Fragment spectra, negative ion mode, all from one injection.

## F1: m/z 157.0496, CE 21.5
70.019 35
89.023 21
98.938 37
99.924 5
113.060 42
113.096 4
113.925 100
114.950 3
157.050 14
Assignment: Reads as inorganic or metal-containing ion. This scan alone may not settle the call. The spectrum may be mixed. tR 1789 s.

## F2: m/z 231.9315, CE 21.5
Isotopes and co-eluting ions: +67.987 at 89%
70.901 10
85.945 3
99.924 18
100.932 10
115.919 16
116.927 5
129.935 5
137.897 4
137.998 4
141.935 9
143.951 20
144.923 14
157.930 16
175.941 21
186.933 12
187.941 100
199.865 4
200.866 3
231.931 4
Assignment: Reads as inorganic or metal-containing ion. tR 1785 s.

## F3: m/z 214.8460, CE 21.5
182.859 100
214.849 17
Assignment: Reads as inorganic or metal-containing ion. The spectrum may be mixed. tR 1788 s.

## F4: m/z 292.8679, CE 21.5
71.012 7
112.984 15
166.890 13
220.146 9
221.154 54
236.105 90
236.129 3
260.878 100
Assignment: Reads as inorganic or metal-containing ion. This scan alone may not settle the call. The spectrum may be mixed. tR 1792 s.

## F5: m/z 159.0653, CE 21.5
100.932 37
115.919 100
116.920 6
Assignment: Reads as inorganic or metal-containing ion. The spectrum may be mixed. tR 1782 s.

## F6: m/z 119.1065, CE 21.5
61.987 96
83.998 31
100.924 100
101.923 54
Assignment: Reads as inorganic or metal-containing ion. This scan alone may not settle the call. The spectrum may be mixed. tR 1784 s.

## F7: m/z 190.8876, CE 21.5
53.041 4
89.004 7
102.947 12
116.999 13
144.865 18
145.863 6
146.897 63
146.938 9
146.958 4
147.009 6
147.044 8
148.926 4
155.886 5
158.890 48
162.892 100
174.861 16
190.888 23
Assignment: Reads as inorganic or metal-containing ion. The spectrum may be mixed. tR 1787 s.

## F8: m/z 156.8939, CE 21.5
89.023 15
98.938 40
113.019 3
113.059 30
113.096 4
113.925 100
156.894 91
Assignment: Reads as inorganic or metal-containing ion. The spectrum may be mixed. tR 1790 s.

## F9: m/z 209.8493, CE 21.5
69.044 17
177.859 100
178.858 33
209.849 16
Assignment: Reads as inorganic or metal-containing ion. tR 1790 s.

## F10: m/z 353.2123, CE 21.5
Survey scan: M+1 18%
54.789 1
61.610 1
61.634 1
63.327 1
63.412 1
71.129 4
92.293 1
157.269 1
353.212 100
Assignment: Ion formula C23H29O3-; adduct and structure open. This scan alone may not settle the call. tR 1792 s.

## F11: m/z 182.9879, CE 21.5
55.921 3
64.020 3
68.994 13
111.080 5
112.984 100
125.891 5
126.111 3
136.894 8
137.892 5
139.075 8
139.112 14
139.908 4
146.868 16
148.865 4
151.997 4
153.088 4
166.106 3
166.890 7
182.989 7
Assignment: Reads as inorganic or metal-containing ion. The spectrum may be mixed. tR 1787 s.

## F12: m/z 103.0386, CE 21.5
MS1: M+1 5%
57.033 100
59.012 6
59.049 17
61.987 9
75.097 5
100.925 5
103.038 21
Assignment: Losses from the precursor: CO2 to 59.049, CH2O2 to 57.033. tR 1792 s.

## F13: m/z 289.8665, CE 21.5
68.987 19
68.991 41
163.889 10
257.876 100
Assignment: Reads as inorganic or metal-containing ion. tR 1782 s.

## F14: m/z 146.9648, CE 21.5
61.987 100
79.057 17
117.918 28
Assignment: Reads as inorganic or metal-containing ion. This scan alone may not settle the call. The spectrum may be mixed. tR 1791 s.

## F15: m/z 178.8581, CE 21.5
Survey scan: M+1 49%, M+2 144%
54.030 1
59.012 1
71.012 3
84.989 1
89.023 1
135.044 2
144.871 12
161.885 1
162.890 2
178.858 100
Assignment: Reads as inorganic or metal-containing ion. This scan alone may not settle the call. tR 1792 s.

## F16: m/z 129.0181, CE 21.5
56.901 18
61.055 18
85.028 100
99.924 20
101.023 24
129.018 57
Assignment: Losses from the precursor: CO2 to 85.028. The spectrum may be mixed. tR 1789 s.

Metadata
Organism or sample type: Solanum lycopersicum
Acquired on: Thermo Q Exactive Plus Orbitrap
Run details: treatment: control (no waterlogging); strain: Moneymaker; extract: isopropanol/chloroform/methanol lipid extraction; method: C30 reversed phase, negative mode; material: roots; chromatography: Reversed phase; Thermo Accucore C30 (150 x 2.1mm,2.6um)
Dataset: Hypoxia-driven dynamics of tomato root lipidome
